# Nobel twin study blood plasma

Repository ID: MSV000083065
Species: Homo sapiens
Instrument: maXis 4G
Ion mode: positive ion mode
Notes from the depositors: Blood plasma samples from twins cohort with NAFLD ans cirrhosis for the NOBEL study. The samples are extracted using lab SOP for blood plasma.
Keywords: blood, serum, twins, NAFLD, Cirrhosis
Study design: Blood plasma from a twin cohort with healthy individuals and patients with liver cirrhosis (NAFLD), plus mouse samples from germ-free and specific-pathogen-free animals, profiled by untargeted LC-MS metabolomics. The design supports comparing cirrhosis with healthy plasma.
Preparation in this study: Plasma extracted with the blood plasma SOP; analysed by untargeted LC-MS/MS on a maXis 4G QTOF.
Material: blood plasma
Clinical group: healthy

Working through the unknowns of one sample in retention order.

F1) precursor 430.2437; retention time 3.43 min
430.2439	1000 C21H36NO8+ precursor
216.1232	395 C10H18NO4+
159.0645	75 C7H11O4+
123.1160	69 C9H15+
217.1262	45
242.1431	29
133.0501	20 C5H9O4+
115.0404	19
102.0916	17 C5H12NO+
176.0894	16
Tentative composition C21H36NO8+. This scan alone may not settle the call.

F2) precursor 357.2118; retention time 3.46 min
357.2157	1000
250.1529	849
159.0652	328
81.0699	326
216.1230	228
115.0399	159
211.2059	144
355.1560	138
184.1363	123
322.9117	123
By mass alone: 81.0699 C6H9+.

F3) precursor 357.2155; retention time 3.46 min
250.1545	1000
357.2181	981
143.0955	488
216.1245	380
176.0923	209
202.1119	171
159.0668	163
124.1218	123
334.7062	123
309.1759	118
Not annotated.

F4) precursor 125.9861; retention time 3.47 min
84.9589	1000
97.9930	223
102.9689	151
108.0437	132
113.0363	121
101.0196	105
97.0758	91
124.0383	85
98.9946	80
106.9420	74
Likely inorganic or metal-containing ion.

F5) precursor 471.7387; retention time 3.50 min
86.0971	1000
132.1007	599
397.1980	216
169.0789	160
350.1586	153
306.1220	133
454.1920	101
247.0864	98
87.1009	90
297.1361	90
By mass alone: 86.0971 C5H12N+. Often a marker: 86.0971 (leucine or isoleucine immonium); isomers are possible.

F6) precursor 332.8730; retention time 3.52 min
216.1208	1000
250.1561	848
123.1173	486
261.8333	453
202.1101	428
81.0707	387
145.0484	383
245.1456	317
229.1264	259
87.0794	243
By mass alone: 123.1173 C9H15+, 81.0707 C6H9+.

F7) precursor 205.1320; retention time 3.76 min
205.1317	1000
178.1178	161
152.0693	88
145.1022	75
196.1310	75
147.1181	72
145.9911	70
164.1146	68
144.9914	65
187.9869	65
Composition C10H18N2NaO+; not identified further. This scan alone may not settle the call.

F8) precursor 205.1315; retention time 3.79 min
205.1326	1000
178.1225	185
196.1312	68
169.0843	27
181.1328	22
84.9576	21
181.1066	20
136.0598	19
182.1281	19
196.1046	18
Composition C10H18N2NaO+; not identified further. This scan alone may not settle the call.

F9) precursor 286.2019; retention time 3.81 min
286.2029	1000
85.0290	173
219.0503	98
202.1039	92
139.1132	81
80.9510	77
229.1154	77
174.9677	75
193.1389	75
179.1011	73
Tentative composition C15H28NO4+.

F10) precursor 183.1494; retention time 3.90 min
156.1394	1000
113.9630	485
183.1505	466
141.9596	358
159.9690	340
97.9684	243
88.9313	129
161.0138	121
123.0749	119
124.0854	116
Ion C10H19N2O+, likely [M+H]+ of C10H18N2O; structure open. Some main peaks are unassigned, so the spectrum may be mixed.

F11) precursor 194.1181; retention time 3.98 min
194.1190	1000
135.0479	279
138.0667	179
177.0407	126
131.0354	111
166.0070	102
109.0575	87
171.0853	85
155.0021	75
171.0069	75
Tentative composition C11H16NO2+.

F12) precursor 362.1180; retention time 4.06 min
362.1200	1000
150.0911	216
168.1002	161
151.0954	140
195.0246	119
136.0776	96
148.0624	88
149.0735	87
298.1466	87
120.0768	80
[M+H]+ of C17H19N3O4S; best candidate, uncertain: Omeprazole sulfone, COc1ccc2nc(S(=O)(=O)Cc3ncc(C)c(OC)c3C)[nH]c2c1.

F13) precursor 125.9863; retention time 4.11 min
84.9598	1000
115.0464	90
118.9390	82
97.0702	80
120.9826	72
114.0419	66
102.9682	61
Reads as calcium adduct ion (CaC3H4NO2+).

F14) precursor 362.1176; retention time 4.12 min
362.1169	1000 C17H20N3O4S+ precursor
150.0918	151 C9H12NO+
168.1021	123 C9H14NO2+
149.0698	111 C8H9N2O+
298.1545	72 C17H20N3O2+ loss of O2S
120.0829	57
195.0224	49
136.0780	48 C5H14NOS+
214.0492	40 C12H8NO3+
155.1057	30 C9H15O2+
[M+H]+ of C17H19N3O4S; best candidate, uncertain: Omeprazole sulfone, COc1ccc2nc(S(=O)(=O)Cc3ncc(C)c(OC)c3C)[nH]c2c1. Likely class: Benzimidazoles.
Possible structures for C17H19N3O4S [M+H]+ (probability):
Omeprazole sulfone, COc1ccc2nc(S(=O)(=O)Cc3ncc(C)c(OC)c3C)[nH]c2c1: 0.58
COc1ccc2nc([S+]([O-])Cc3c(C)c(OC)c(C)c[n+]3[O-])[nH]c2c1: 0.07
none of these: 0.35

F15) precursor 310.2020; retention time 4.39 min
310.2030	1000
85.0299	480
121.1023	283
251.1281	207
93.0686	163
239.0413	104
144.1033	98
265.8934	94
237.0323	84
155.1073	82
Composition C17H28NO4+; not identified further. This scan alone may not settle the call.

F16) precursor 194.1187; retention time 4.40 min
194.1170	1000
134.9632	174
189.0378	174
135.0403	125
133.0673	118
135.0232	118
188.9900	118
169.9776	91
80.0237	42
Composition C11H16NO2+; not identified further. This scan alone may not settle the call.

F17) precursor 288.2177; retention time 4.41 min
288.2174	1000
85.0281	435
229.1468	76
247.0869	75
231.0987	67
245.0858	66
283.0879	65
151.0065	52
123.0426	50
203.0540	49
Tentative composition C15H30NO4+.

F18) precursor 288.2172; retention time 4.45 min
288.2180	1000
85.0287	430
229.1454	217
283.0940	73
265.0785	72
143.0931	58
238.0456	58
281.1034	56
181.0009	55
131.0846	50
Composition C15H30NO4+; not identified further.

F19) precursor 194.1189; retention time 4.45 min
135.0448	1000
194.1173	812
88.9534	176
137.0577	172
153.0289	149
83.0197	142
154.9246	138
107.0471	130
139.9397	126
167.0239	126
Tentative composition C11H16NO2+. This scan alone may not settle the call.

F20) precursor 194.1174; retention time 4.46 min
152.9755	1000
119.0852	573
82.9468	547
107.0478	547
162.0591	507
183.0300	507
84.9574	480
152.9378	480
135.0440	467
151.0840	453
Neutral losses: C3H9N to 135.0440, C2H5NO2 to 119.0852. By mass alone: 119.0852 C9H11+.

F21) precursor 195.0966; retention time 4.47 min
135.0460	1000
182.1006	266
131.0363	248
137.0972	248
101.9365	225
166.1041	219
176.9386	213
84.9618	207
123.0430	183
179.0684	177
No confident match or formula.

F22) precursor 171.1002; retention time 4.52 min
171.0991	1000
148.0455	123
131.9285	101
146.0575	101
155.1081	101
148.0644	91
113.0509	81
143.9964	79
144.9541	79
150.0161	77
Unknown.

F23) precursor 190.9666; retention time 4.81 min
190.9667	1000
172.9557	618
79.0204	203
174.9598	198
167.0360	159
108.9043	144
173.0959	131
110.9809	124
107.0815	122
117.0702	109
Ion C7H5Cl2O2+, likely [M+H]+ of C7H4Cl2O2; structure open.

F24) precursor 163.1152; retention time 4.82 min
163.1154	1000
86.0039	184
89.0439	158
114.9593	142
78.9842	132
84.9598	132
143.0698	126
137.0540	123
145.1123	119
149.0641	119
Tentative composition C8H19OS+. This scan alone may not settle the call. Some main peaks are unassigned, so the spectrum may be mixed.

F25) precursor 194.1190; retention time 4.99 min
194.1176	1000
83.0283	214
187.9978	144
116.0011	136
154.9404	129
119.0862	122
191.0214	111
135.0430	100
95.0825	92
Tentative composition C11H16NO2+. This scan alone may not settle the call.

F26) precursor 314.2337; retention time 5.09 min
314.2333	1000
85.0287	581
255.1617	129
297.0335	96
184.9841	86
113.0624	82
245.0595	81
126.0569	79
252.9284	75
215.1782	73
Tentative composition C17H32NO4+.

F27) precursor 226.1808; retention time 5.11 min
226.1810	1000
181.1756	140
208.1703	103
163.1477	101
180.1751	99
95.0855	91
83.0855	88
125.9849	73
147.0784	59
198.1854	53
Tentative composition C13H24NO2+.

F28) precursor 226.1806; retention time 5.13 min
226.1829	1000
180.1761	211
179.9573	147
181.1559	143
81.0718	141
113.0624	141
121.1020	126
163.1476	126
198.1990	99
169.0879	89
Neutral losses: CH2O2 to 180.1761. By mass alone: 121.1020 C9H13+.

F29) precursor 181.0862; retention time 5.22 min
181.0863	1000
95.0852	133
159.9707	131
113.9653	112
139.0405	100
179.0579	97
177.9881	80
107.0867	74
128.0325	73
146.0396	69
Ion C10H13O3+, likely [M+H]+ of C10H12O3; structure open.

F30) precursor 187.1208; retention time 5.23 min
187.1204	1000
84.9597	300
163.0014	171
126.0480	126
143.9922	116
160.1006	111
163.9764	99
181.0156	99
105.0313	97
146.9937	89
Tentative composition C10H16N2Na+. This ion alone may not settle the call.

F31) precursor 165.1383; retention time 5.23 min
111.1163	1000 C8H15+ loss of C2H2N2
82.0649	553 C5H8N+ loss of C5H9N
84.9605	388
138.1276	229 C9H16N+ loss of HCN
143.9984	154
165.1367	154 C10H17N2+ precursor
125.9840	149
139.1334	131
150.0731	126
123.0638	108
Ion C10H17N2+, likely [M+H]+ of C10H16N2; structure open.
Possible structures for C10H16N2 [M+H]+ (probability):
2,5-diisocyano-2,4-dimethylhexane, [C-]#[N+]C(C)C(C)CC(C)(C)[N+]#[C-]: 0.08
2,5-diisocyano-2,5-dimethylhexane, [C-]#[N+]C(C)(C)CCC(C)(C)[N+]#[C-]: 0.04
none of these: 0.88

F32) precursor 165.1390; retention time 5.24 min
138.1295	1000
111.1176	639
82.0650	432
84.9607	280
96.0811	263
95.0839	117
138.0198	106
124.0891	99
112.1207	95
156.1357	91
Composition C10H17N2+; not identified further. This scan alone may not settle the call.

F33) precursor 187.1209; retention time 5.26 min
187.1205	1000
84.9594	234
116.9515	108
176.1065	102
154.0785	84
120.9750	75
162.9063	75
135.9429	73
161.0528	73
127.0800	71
Tentative composition C10H16N2Na+. This ion alone may not settle the call.

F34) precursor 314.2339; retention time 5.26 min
314.2345	1000 C17H32NO4+ precursor
85.0289	650 C4H5O2+
295.2396	105
276.1697	80
278.0105	78
283.1747	78
85.0987	68
308.7830	68
128.9885	61
149.0210	61
Composition C17H32NO4+; not identified further. This scan alone may not settle the call.
